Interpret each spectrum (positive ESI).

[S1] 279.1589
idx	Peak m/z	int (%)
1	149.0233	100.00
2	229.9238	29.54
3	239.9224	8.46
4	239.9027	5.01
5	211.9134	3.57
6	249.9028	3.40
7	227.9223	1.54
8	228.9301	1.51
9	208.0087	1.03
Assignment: Tentatively Dibutyl phthalate, CCCCOC(=O)c1ccccc1C(=O)OCCCC or a related isomer (C16H22O4, [M+H]+). Elutes at 1001 s.
Chance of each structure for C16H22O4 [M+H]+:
Dibutyl phthalate, CCCCOC(=O)c1ccccc1C(=O)OCCCC (0.69)
something else (0.31)
Assigned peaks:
149.0233 = C8H5O3+

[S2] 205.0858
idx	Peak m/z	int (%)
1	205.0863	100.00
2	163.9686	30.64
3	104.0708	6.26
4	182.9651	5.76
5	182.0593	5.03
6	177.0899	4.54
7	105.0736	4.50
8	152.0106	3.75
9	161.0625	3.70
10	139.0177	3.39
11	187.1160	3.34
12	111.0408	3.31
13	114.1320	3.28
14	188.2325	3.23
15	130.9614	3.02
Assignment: Best ion formula, uncertain: C12H13O3+. This scan alone may not settle the call. Elutes at 1002 s.

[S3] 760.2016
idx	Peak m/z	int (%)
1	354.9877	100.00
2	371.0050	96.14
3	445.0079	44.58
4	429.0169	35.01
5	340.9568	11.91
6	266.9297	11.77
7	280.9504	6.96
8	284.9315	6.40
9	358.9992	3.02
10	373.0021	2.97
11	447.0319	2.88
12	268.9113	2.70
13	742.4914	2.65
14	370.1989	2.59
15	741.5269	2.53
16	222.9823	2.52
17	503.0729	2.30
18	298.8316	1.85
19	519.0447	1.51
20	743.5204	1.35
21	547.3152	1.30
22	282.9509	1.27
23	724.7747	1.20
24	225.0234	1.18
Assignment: Likely siloxane background ion. This scan alone may not settle the call. Elutes at 1006 s.

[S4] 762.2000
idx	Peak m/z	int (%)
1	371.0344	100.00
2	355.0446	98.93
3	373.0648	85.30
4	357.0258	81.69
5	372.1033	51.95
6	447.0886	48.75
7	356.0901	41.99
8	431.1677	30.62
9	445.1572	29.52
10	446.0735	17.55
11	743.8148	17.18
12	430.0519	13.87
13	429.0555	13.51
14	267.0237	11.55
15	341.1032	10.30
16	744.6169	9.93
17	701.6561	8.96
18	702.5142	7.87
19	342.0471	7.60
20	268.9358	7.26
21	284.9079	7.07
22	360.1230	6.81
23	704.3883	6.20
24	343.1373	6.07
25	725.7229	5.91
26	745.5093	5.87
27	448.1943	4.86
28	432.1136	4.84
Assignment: Likely siloxane background ion. This scan alone may not settle the call. Elutes at 1009 s.

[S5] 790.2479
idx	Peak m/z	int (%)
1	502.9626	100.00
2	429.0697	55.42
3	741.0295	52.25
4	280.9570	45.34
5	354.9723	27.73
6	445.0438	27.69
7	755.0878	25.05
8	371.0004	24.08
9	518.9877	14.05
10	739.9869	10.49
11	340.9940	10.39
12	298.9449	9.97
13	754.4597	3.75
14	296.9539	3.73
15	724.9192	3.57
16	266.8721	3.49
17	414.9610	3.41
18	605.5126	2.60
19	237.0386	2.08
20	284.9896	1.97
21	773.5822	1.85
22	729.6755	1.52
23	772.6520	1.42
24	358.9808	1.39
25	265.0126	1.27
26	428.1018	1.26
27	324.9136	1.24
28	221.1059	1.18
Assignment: Likely siloxane background ion. This scan alone may not settle the call. Elutes at 1020 s.

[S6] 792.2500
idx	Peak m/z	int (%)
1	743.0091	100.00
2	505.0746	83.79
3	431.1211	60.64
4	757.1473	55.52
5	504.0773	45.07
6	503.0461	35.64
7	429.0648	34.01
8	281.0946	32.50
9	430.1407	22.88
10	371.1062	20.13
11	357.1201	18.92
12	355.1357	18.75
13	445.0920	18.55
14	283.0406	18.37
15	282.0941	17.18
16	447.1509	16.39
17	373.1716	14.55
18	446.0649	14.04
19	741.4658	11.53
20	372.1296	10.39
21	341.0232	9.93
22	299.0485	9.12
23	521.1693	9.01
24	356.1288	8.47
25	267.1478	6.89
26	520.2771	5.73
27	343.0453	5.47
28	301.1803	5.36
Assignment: Likely siloxane background ion. This scan alone may not settle the call. Elutes at 1020 s.

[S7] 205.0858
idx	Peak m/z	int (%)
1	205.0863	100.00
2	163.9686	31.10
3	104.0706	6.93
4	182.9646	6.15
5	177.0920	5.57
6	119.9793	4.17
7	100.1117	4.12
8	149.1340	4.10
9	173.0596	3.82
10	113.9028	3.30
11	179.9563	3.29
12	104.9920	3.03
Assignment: Best ion formula, uncertain: C12H13O3+. This scan alone may not settle the call. Elutes at 1027 s.

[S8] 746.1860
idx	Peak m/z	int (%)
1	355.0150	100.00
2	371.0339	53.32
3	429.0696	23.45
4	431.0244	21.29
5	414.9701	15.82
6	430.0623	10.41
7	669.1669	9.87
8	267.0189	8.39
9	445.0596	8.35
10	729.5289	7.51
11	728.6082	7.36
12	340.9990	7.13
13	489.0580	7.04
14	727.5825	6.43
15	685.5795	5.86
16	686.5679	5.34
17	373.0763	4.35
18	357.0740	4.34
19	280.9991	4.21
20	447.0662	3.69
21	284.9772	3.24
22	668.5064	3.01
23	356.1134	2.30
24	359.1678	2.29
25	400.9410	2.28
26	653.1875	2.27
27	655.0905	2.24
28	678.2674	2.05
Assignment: Likely siloxane background ion. This scan alone may not settle the call. Elutes at 1033 s.

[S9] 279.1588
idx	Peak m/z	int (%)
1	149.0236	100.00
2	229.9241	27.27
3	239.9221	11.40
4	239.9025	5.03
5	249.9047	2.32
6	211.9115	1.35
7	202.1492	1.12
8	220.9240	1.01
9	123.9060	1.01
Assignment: C16H23O4+; most likely C16H22O4 as [M+H]+. No structure assigned. Class: Benzene and substituted derivatives. This scan alone may not settle the call. Elutes at 1033 s.
Chance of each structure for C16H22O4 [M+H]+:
Dibutyl phthalate, CCCCOC(=O)c1ccccc1C(=O)OCCCC (0.27)
Diisobutyl phthalate, CC(C)COC(=O)c1ccccc1C(=O)OCC(C)C (0.06)
Octyl hydrogen phthalate, CCCCCCCCOC(=O)c1ccccc1C(=O)O (0.06)
something else (0.61)
Assigned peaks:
149.0236 = C8H5O3+

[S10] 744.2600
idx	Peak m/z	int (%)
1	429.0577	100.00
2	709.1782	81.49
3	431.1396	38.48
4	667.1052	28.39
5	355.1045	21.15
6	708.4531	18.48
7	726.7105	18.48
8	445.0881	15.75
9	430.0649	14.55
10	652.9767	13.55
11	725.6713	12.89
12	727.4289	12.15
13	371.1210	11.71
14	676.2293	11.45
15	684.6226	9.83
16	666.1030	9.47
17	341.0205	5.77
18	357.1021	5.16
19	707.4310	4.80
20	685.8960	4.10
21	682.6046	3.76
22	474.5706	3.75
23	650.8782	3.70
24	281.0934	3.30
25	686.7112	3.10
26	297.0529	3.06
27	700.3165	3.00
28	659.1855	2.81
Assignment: Likely siloxane background ion. This scan alone may not settle the call. Elutes at 1038 s.

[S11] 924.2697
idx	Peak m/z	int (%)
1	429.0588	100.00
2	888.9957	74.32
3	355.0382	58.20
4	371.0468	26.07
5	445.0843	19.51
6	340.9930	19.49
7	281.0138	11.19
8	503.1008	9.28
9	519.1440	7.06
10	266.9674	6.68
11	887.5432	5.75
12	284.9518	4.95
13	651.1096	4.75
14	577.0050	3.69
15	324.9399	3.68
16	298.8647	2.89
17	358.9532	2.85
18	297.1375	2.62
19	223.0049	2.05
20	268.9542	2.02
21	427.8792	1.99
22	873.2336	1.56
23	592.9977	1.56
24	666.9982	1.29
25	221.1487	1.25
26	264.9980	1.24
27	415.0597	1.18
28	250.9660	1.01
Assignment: Likely siloxane background ion. This scan alone may not settle the call. Elutes at 1039 s.

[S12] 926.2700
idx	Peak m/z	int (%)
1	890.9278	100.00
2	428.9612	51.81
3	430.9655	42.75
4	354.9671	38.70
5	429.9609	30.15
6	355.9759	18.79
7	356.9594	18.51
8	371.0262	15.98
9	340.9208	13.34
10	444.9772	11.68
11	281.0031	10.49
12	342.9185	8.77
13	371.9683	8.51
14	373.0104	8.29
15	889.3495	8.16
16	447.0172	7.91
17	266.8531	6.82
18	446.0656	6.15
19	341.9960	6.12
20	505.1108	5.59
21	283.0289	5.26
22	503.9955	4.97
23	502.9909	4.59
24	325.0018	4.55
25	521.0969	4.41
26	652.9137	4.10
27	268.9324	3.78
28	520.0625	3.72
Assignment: Likely siloxane background ion. This scan alone may not settle the call. Elutes at 1040 s.

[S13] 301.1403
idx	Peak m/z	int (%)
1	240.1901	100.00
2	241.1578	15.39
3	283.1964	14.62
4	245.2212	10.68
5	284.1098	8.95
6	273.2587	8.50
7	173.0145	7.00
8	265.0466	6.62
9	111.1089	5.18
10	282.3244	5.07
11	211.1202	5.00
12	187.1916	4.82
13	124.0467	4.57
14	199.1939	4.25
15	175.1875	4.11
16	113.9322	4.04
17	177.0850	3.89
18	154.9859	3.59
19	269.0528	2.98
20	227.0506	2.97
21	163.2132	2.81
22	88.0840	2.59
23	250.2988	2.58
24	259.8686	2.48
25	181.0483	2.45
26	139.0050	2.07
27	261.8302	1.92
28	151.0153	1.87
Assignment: The ion is C16H22NaO4+. This ion alone may not settle the call. Much of the strong signal is not assigned to this ion. Elutes at 1043 s.

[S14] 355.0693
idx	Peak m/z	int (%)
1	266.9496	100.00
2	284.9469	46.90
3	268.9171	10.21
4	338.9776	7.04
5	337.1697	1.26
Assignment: Likely siloxane background ion. This scan alone may not settle the call. Elutes at 1047 s.

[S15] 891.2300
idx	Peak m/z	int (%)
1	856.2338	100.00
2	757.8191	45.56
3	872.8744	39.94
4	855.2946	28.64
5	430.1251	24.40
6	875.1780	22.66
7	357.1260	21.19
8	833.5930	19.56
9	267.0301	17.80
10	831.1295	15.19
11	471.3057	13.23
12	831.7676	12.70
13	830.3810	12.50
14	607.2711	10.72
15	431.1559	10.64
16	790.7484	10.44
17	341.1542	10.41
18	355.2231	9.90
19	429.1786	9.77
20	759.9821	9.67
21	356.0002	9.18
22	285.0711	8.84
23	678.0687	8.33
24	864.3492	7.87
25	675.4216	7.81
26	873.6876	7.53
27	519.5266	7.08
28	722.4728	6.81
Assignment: Best ion formula, uncertain: C42H44NaO20+. Elutes at 1047 s.

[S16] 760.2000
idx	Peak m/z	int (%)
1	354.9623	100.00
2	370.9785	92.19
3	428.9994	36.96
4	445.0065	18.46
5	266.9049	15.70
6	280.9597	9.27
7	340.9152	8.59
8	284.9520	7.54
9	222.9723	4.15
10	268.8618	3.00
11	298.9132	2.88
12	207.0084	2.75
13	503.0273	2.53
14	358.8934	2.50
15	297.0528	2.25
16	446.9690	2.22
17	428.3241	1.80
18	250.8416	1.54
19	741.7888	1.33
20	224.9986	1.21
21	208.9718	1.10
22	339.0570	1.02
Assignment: Likely siloxane background ion. This scan alone may not settle the call. Elutes at 1048 s.

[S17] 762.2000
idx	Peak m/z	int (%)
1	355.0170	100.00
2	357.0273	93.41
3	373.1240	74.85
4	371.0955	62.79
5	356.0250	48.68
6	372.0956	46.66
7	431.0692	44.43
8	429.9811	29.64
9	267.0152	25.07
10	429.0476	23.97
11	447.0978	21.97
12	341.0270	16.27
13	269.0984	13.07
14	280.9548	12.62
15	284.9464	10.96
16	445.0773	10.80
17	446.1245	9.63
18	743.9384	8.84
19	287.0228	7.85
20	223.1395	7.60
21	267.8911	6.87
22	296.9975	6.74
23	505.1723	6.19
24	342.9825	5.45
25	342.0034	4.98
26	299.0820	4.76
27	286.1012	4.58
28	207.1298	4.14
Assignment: Likely siloxane background ion. This scan alone may not settle the call. Elutes at 1052 s.

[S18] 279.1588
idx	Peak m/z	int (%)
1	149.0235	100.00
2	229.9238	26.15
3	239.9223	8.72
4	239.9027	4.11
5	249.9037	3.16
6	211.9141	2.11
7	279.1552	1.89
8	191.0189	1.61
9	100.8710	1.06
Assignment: C16H23O4+; most likely C16H22O4 as [M+H]+. No structure assigned. Class: Benzene and substituted derivatives. This scan alone may not settle the call. Elutes at 1065 s.
Chance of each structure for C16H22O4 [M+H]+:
Dibutyl phthalate, CCCCOC(=O)c1ccccc1C(=O)OCCCC (0.25)
Octyl hydrogen phthalate, CCCCCCCCOC(=O)c1ccccc1C(=O)O (0.07)
Diisobutyl phthalate, CC(C)COC(=O)c1ccccc1C(=O)OCC(C)C (0.06)
something else (0.62)
Assigned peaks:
149.0235 = C8H5O3+

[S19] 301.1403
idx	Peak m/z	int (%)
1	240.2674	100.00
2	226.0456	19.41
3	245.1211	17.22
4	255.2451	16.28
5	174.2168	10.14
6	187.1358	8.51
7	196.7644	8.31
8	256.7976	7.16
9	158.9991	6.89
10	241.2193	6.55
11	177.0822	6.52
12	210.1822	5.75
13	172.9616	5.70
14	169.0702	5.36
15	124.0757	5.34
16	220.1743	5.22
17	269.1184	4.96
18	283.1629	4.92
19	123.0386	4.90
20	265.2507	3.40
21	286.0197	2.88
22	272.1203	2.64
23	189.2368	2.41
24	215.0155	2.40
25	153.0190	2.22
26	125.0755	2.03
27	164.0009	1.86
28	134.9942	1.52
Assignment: Best ion formula, uncertain: C16H22NaO4+. This scan alone may not settle the call. Much of the strong signal is not assigned to this ion. Elutes at 1065 s.

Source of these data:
MS platform: LTQ Velos ETD
Method: LC-MS/MS lipidomics, positive mode
Run type: blank
Dataset: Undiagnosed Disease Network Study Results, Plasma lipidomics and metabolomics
